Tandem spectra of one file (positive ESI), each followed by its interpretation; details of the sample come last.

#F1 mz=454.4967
Peak: 300.326 / 999 C19H42NO+
Peak: 301.329 / 169
Peak: 452.516 / 151
Peak: 282.313 / 44
Peak: 338.382 / 22
Peak: 302.336 / 11
ID: Best ion formula, uncertain: C30H64NO+. Observed at 558 s.

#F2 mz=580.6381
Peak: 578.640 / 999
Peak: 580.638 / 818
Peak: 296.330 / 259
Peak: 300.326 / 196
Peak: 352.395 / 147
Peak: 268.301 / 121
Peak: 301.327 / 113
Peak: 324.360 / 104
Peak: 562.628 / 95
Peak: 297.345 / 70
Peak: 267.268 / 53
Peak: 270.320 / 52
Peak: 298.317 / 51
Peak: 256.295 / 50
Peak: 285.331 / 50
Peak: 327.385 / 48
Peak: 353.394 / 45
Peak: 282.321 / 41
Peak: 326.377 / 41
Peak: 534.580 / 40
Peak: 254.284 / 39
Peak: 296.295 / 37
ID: Best ion formula, uncertain: C39H82NO+. Observed at 609 s.

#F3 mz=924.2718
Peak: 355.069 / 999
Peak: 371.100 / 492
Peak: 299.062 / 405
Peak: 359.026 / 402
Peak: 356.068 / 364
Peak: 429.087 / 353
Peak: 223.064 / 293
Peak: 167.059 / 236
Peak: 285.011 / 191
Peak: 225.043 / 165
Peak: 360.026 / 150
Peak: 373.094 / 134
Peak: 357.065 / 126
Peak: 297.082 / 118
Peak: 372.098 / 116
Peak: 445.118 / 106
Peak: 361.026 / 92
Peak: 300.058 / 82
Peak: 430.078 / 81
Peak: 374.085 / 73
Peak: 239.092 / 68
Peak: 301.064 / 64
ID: Reads as siloxane background ion. Observed at 593 s.

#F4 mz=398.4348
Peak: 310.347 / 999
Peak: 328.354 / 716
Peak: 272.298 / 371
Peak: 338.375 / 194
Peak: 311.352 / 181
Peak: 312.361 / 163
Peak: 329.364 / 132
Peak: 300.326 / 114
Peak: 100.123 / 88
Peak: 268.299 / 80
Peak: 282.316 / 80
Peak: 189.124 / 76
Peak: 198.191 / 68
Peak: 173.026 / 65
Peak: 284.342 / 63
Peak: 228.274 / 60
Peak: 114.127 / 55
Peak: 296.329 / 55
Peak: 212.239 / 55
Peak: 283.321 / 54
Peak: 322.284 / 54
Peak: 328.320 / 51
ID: Best ion formula, uncertain: C26H56NO+. A better scan would help confirm this. Observed at 560 s.

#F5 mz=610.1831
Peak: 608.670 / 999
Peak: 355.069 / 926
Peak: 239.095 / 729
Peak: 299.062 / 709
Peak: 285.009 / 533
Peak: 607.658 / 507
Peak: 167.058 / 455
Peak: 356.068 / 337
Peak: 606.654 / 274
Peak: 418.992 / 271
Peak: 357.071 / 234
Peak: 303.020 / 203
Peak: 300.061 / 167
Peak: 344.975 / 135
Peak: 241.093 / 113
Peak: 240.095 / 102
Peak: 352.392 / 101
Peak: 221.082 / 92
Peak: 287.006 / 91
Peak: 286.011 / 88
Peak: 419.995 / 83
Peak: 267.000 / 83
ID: Reads as siloxane background ion. A better scan would help confirm this. Observed at 606 s.

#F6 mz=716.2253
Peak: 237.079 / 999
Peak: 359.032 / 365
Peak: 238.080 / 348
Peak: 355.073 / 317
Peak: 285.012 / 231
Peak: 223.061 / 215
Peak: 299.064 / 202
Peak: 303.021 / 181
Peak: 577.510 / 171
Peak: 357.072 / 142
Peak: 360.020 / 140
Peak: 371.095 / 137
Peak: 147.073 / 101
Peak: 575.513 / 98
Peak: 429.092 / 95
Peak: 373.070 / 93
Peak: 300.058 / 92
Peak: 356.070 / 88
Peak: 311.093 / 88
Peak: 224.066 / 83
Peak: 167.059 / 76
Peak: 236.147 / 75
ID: Reads as siloxane background ion. A better scan would help confirm this. Observed at 557 s.

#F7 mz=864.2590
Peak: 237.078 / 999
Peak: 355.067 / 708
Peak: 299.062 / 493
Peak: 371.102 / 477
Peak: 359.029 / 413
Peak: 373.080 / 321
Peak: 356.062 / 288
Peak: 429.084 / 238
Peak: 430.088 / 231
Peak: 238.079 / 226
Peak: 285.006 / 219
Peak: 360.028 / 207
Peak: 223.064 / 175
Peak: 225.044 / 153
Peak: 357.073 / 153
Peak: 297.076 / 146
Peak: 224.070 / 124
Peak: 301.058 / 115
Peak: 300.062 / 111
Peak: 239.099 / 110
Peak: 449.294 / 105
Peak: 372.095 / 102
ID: Reads as siloxane background ion. Observed at 617 s.

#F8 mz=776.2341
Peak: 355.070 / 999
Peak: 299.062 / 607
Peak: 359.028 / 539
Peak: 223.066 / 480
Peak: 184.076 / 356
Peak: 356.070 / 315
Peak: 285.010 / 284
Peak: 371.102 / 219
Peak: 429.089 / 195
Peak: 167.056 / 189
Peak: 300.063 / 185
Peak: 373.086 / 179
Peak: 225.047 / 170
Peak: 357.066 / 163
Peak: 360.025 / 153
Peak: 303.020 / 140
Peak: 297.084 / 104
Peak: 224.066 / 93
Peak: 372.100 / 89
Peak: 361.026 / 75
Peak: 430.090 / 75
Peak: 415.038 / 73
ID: Reads as siloxane background ion. Observed at 542 s.

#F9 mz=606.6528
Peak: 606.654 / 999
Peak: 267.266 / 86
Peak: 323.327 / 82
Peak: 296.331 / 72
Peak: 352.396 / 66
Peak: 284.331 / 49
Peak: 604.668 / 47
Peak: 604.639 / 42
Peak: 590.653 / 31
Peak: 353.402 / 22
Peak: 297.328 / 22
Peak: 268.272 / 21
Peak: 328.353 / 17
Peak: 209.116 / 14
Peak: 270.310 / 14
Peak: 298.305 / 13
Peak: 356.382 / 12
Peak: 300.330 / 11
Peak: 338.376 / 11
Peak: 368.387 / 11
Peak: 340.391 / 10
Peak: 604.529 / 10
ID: Reads as siloxane background ion. A better scan would help confirm this. Observed at 598 s.

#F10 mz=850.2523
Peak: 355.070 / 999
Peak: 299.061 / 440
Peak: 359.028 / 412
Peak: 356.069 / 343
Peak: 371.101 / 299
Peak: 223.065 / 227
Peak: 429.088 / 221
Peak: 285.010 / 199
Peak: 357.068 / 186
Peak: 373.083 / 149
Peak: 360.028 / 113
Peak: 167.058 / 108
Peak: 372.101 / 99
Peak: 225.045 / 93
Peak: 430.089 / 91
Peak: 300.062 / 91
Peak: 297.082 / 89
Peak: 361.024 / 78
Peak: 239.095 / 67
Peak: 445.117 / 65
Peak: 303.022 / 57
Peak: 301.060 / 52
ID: Reads as siloxane background ion. Observed at 564 s.

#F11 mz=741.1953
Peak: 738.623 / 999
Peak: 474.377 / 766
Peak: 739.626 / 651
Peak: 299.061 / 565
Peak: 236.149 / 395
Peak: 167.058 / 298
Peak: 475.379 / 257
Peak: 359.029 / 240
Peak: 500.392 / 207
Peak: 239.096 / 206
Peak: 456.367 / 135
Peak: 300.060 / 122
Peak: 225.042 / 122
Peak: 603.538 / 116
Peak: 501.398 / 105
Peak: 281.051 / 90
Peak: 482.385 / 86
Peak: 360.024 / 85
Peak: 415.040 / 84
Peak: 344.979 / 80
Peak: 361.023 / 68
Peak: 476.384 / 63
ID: Reads as siloxane background ion. Observed at 542 s.

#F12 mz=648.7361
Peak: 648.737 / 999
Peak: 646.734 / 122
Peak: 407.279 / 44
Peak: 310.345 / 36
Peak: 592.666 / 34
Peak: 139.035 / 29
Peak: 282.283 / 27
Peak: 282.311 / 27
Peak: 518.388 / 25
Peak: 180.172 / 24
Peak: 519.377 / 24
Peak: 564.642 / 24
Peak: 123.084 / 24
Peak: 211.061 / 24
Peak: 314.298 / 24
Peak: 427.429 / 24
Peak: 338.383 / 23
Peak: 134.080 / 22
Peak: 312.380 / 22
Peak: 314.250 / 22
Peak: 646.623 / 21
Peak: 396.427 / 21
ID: Best ion formula, uncertain: C45H94N+. Observed at 549 s.

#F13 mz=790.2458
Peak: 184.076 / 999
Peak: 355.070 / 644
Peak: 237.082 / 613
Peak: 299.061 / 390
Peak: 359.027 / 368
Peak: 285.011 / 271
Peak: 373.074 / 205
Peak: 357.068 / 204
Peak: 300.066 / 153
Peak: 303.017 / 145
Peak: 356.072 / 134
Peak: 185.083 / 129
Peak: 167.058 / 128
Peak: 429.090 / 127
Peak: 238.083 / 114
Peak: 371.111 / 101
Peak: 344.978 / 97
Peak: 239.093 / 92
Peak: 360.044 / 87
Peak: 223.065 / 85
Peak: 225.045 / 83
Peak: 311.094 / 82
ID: Reads as siloxane background ion. Observed at 584 s.

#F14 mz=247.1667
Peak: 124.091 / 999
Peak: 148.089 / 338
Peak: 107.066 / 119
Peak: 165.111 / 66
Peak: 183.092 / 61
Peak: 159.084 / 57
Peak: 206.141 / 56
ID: Best ion formula, uncertain: C12H19N6+. A better scan would help confirm this. Some main peaks are unassigned, so the spectrum may be mixed. Observed at 610 s.

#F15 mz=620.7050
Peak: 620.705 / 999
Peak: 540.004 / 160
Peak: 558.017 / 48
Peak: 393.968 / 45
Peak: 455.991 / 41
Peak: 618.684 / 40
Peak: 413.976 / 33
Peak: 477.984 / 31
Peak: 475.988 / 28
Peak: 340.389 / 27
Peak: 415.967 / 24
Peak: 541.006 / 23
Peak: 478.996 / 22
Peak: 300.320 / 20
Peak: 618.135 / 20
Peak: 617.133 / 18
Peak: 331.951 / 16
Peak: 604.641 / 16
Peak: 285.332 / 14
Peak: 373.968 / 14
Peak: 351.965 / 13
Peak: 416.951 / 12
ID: Reads as inorganic or metal-containing ion. Observed at 602 s.

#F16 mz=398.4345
Peak: 310.347 / 999 C21H44N+ loss of C5H12O
Peak: 328.357 / 657 C21H46NO+ loss of C5H10
Peak: 244.265 / 394 C15H34NO+
Peak: 312.362 / 190
Peak: 311.347 / 180
Peak: 329.360 / 173
Peak: 282.309 / 169
Peak: 398.435 / 152 C26H56NO+ precursor
Peak: 272.294 / 123
Peak: 245.260 / 118
Peak: 338.376 / 95
Peak: 226.253 / 88 C15H32N+
Peak: 296.337 / 62
Peak: 254.283 / 57
Peak: 128.145 / 56 C8H18N+
Peak: 396.391 / 53
Peak: 212.242 / 50
Peak: 184.210 / 48
Peak: 310.284 / 44
Peak: 297.330 / 43
Peak: 342.377 / 41 C22H48NO+ loss of C4H8
Peak: 153.053 / 40
ID: Best ion formula, uncertain: C26H56NO+. A better scan would help confirm this. Observed at 584 s.

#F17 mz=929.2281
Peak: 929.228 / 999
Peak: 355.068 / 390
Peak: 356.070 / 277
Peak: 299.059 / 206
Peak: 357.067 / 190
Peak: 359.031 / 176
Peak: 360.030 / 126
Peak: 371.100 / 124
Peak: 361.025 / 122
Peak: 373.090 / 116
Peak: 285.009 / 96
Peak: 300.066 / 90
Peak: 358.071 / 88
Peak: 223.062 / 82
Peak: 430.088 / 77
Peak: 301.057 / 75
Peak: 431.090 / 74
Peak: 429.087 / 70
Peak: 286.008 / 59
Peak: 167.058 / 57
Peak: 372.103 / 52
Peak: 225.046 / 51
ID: Reads as siloxane background ion. Observed at 592 s.

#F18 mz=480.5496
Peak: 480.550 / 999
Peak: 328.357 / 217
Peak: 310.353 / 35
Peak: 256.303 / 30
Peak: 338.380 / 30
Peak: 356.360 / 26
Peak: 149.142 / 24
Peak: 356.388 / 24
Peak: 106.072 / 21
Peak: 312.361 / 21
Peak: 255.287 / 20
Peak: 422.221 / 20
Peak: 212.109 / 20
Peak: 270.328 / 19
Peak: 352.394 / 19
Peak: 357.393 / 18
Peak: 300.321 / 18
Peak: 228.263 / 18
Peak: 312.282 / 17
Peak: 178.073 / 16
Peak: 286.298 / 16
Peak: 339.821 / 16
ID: Best ion formula, uncertain: C33H70N+. Observed at 571 s.

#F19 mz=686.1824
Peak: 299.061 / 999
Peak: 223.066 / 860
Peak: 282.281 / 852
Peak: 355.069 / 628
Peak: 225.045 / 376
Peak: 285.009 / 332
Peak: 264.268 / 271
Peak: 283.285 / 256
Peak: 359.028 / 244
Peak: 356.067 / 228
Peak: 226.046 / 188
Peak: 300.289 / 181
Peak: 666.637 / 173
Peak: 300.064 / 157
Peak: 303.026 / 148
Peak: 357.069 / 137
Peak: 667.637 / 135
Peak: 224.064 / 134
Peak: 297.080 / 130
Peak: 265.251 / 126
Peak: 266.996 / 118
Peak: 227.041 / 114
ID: Reads as siloxane background ion. Observed at 556 s.

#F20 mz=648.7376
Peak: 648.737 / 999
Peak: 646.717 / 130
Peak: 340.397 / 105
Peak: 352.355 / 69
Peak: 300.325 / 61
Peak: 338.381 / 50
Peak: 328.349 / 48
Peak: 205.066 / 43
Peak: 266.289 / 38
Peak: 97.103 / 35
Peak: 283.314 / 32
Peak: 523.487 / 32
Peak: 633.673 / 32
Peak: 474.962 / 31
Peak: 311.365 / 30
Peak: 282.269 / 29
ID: Best ion formula, uncertain: C45H94N+. Observed at 618 s.

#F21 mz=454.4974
Peak: 300.326 / 999 C19H42NO+
Peak: 452.519 / 747
Peak: 301.329 / 166
Peak: 356.390 / 134 C23H50NO+ loss of C7H14
Peak: 282.313 / 97
Peak: 338.378 / 78 C23H48N+
Peak: 139.084 / 42
Peak: 408.793 / 39
Peak: 339.375 / 35
Peak: 357.395 / 32
Peak: 328.358 / 31
Peak: 175.038 / 30
ID: Best ion formula, uncertain: C30H64NO+. Observed at 598 s.

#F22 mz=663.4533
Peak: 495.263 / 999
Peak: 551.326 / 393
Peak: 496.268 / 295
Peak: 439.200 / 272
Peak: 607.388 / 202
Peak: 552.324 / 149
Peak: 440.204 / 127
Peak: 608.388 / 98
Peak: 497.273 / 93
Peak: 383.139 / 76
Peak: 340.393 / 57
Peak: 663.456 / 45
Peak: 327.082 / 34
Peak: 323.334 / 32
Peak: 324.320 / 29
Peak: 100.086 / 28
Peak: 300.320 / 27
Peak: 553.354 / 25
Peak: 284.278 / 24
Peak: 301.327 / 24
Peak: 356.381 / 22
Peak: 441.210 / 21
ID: Best ion formula, uncertain: C42H64O4P+. Another ion of the same compound would help confirm this. Observed at 615 s.

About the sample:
MS platform: maXis
Study design: Fungus gardens of the fungus-growing ant Trachymyrmex septentrionalis were treated with Trichoderma sp. JKS1884 or PBS control or left untreated (dry), with or without ants. Fungus garden and ant extracts were sampled at day 0, 2 and 4 to follow metabolite changes during colonization.
Run type: blank
Study: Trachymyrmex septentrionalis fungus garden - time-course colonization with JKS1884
